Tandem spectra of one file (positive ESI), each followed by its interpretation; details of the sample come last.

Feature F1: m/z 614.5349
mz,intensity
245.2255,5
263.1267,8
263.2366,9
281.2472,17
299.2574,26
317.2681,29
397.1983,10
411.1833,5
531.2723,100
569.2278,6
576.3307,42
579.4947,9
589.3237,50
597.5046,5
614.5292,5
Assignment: Ion C36H72NO6+, likely [M+NH4]+ of C36H68O6; structure open. Much of the strong signal is not assigned to this ion. tR 2.8 min.

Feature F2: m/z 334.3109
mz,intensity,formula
149.0210,8,
177.0440,6,
195.0133,8,
195.0531,7,
219.0569,11,
237.0635,6,
279.0895,17,
284.2365,13,
284.2938,100,C18H38NO+
317.2761,5,
Assignment: Ion formula probably C22H40NO+. This scan alone may not settle the call. tR 3.5 min.

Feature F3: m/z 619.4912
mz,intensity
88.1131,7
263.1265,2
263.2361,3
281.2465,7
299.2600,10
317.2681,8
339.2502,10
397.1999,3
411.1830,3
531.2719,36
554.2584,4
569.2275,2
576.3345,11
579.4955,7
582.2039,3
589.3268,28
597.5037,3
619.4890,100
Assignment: Ion formula probably C36H68NaO6+. This ion alone may not settle the call. tR 3.0 min.

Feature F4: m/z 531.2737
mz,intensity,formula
119.0856,100,C9H11+
133.0644,18,C9H9O+
263.1263,9,C15H19O4+
397.2020,8,C24H29O5+
411.1794,5,C24H27O6+
510.3889,20,
531.2732,78,C33H39O6+ precursor
Assignment: Ion formula probably C33H39O6+. This ion alone may not settle the call. tR 3.0 min.

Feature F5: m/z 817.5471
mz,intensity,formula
163.1102,6,
179.1061,4,C11H15O2+
184.0728,22,
219.1738,18,C15H23O+
354.3723,13,C23H48NO+
428.3878,5,C29H50NO+
446.3696,4,
470.2261,5,C25H32N3O6+
564.3435,3,C33H46N3O5+
576.2707,8,C32H38N3O7+
632.3334,14,C36H46N3O7+
688.3948,35,C40H54N3O7+
717.5511,72,C46H73N2O4+
744.4553,9,C44H62N3O7+
800.5198,5,C48H70N3O7+
817.5530,100,C48H73N4O7+ precursor
Assignment: Ion formula probably C48H73N4O7+. This scan alone may not settle the call. tR 5.1 min.

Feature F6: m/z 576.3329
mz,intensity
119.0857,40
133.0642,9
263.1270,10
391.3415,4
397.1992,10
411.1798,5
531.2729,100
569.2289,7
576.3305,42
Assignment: Precursor loses C2H7N to 531.2729. Low-mass fragments fit 119.0857 C9H11+. Formula: undetermined. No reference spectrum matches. tR 2.8 min.

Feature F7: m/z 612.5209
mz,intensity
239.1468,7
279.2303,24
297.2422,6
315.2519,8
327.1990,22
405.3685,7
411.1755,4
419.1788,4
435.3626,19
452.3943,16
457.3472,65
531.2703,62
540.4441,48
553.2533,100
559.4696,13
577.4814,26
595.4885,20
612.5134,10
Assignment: Ion formula probably C36H70NO6+. This scan alone may not settle the call. Much of the strong signal is not assigned to this ion. tR 2.6 min.

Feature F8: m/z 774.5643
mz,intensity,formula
184.0729,21,C5H15NO4P+
756.5497,100,C42H79NO8P+
774.5610,56,C42H81NO9P+ precursor
Assignment: Tentatively the lipid PS O-36:2 (C42H80NO9P, [M+H]+). tR 4.5 min.

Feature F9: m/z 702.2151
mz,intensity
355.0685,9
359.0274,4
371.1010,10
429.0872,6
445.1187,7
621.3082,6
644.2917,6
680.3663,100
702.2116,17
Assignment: Reads as siloxane background ion. This scan alone may not settle the call. tR 4.9 min.

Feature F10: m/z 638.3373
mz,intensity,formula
417.1579,10,C19H31O6P2+
509.1844,16,C25H35O7P2+
565.2462,12,C29H43O7P2+
621.3088,100,C33H51O7P2+
638.3350,17,C33H54NO7P2+ precursor
Assignment: Ion formula probably C33H54NO7P2+. tR 4.6 min.
Possible structures for C33H50O7P2 [M+NH4]+ (probability): CC(C)(C)c1ccc(OP2OCC3(CO2)COP(=O)(Oc2ccc(C(C)(C)C)cc2C(C)(C)C)OC3)c(C(C)(C)C)c1: 0.39; not listed: 0.61

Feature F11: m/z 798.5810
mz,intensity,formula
149.0226,29,C8H5O3+
167.0330,11,C8H7O4+
184.0732,23,C9H12O4+•
279.1571,9,C16H23O4+
298.3083,10,C19H40NO+
341.3031,19,C21H41O3+
359.3150,9,C21H43O4+
381.2961,76,
391.2830,100,C24H39O4+
413.2648,73,
457.2829,5,
597.2147,8,
653.2786,24,
670.3051,6,
762.5344,5,
771.5717,7,C47H79O8+
780.5500,62,C48H76O8+•
Assignment: Ion formula probably C48H80NO8+. This ion alone may not settle the call. tR 3.7 min.

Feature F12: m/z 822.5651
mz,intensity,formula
184.0726,46,C5H15NO4P+
756.5508,100,C42H79NO8P+
774.5595,33,
804.5514,76,C46H79NO8P+
822.5604,79,C46H81NO9P+ precursor
Assignment: Probably PC 38:6;O, C46H80NO9P, as [M+H]+. tR 4.5 min.

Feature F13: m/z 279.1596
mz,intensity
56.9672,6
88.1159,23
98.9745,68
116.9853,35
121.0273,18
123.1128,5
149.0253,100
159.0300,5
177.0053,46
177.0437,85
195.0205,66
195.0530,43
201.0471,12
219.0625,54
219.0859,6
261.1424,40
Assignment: The ion is C16H23O4+. Much of the strong signal is not assigned to this ion. tR 3.5 min.

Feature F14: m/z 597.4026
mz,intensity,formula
219.1737,100,C15H23O+
327.2884,11,C20H39O3+
345.2985,7,
351.3065,6,C26H39+
413.2647,6,
580.3704,4,C34H50N3O5+
597.3997,41,C34H53N4O5+ precursor
Assignment: Tentatively Cn1c(=O)n(Cc2cc(C(C)(C)C)c(O)c(C(C)(C)C)c2)c(=O)n(Cc2cc(C(C)(C)C)c(O)c(C(C)(C)C)c2)c1=O (C34H49N3O5, [M+NH4]+). tR 3.2 min.
Possible structures for C34H49N3O5 [M+NH4]+ (probability): Cn1c(=O)n(Cc2cc(C(C)(C)C)c(O)c(C(C)(C)C)c2)c(=O)n(Cc2cc(C(C)(C)C)c(O)c(C(C)(C)C)c2)c1=O: 0.64; not listed: 0.36

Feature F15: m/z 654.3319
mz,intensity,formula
337.0237,6,
393.0861,9,C15H23O8P2+
469.1169,5,C21H27O8P2+
525.1788,27,C25H35O8P2+
581.2401,87,C29H43O8P2+
637.3017,100,C33H51O8P2+
638.3619,6,
638.9512,9,
639.1473,5,
654.3283,30,C33H54NO8P2+ precursor
Assignment: Tentatively CC(C)(C)c1ccc(OP2(=O)OCC3(CO2)COP(=O)(Oc2ccc(C(C)(C)C)cc2C(C)(C)C)OC3)c(C(C)(C)C)c1 (C33H50O8P2, [M+NH4]+). tR 2.7 min.
Possible structures for C33H50O8P2 [M+NH4]+ (probability): CC(C)(C)c1ccc(OP2(=O)OCC3(CO2)COP(=O)(Oc2ccc(C(C)(C)C)cc2C(C)(C)C)OC3)c(C(C)(C)C)c1: 0.63; not listed: 0.37

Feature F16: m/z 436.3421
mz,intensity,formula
149.0220,42,C8H5O3+
167.0334,11,C8H7O4+
279.1547,5,
301.1408,9,
338.3418,38,C22H44NO+
391.2819,22,C24H39O4+
413.2656,100,
436.3401,21,C26H46NO4+ precursor
Assignment: The ion is C26H46NO4+. This scan alone may not settle the call. tR 5.0 min.

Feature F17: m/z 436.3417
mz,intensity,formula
149.0226,100,C8H5O3+
167.0327,16,C8H7O4+
191.0688,4,C11H11O3+
209.0805,4,C11H13O4+
279.1587,11,C16H23O4+
301.1400,5,
363.2486,9,
391.2827,45,C24H39O4+
413.2650,93,
436.3393,25,C26H46NO4+ precursor
Assignment: Ion C26H46NO4+, likely [M+NH4]+ of C26H42O4; structure open. Likely class: Benzene and substituted derivatives. This scan alone may not settle the call. tR 3.5 min.

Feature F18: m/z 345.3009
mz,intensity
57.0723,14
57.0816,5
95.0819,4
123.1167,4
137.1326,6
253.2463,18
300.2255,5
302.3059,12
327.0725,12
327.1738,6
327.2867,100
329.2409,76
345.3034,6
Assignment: The ion is C20H41O4+. This scan alone may not settle the call. Much of the strong signal is not assigned to this ion. tR 3.2 min.

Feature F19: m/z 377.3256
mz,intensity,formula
133.0844,5,
151.0962,100,C6H15O4+
333.2978,22,C19H41O4+
350.3302,14,
Assignment: Ion formula probably C21H45O5+. tR 2.3 min.
Possible structures for C21H44O5 [M+H]+ (probability): 2-[2-[2-(2-tridecoxyethoxy)ethoxy]ethoxy]ethanol, CCCCCCCCCCCCCOCCOCCOCCOCCO: 0.42; not listed: 0.58

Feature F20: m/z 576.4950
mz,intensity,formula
279.2310,60,C18H31O2+
312.3254,68,C20H42NO+
523.4482,5,C36H59O2+
526.4365,10,
541.4582,10,C36H61O3+
559.4692,69,C36H63O4+
564.3474,5,
564.4371,100,
576.4958,52,C36H66NO4+ precursor
Assignment: The ion is C36H66NO4+. tR 4.1 min.

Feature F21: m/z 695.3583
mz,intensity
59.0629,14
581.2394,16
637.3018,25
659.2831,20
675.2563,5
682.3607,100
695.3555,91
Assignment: Ion formula probably C35H57N2O8P2+. This ion alone may not settle the call. Much of the strong signal is not assigned to this ion. tR 2.6 min.

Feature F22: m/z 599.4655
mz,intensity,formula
219.1736,100,C15H23O+
220.1768,79,
221.1796,6,
369.2859,9,
581.3748,6,
599.4623,40,C36H64NaO5+ precursor
Assignment: Ion formula probably C36H64NaO5+. This ion alone may not settle the call. tR 3.2 min.

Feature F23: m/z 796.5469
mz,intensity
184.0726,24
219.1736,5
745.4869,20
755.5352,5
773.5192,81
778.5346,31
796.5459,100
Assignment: Ion formula probably C44H79NO9P+. tR 4.3 min.

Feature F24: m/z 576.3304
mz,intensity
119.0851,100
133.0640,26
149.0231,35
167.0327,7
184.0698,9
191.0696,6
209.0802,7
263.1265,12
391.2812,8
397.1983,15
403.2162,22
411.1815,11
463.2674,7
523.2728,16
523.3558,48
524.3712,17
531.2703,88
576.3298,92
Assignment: Precursor loses C2H7N to 531.2703. Low-mass fragments fit 119.0851 C9H11+. Formula: undetermined. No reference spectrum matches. tR 2.4 min.

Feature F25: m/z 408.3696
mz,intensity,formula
89.0608,10,
133.0852,31,
151.0948,5,
177.1120,5,
195.1220,100,C8H19O5+
391.3386,32,C22H47O5+
408.3647,18,C22H50NO5+ precursor
Assignment: Tentatively 2-[2-[2-(2-tetradecoxyethoxy)ethoxy]ethoxy]ethanol, CCCCCCCCCCCCCCOCCOCCOCCOCCO or a related isomer (C22H46O5, [M+NH4]+). tR 2.6 min.
Possible structures for C22H46O5 [M+NH4]+ (probability): 2-[2-[2-(2-tetradecoxyethoxy)ethoxy]ethoxy]ethanol, CCCCCCCCCCCCCCOCCOCCOCCOCCO: 0.51; not listed: 0.49

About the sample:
Run type: pooled QC
Study: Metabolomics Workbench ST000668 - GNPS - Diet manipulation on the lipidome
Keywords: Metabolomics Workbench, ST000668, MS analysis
